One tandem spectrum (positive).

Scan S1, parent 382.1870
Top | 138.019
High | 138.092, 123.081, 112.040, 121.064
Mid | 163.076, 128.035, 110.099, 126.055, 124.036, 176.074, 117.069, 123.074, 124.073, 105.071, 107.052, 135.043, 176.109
Ion formula probably C19H28NO7+. Confidence 0.59. Retention time: 5.6 min.
Peak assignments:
m/z 105.071 C8H9+
m/z 112.040 C5H6NO2+
m/z 117.069 C9H9+
m/z 126.055 C6H8NO2+
m/z 138.092 C8H12NO+
m/z 163.076 C10H11O2+

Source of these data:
Organism or sample type: Fungi
Acquired on: Xevo G2-S QTof
Setting: Brazilian Amazon
Method: Xevo G2-S QTof
Dataset: Metabolomic data of Fungus from Brazilian amazon
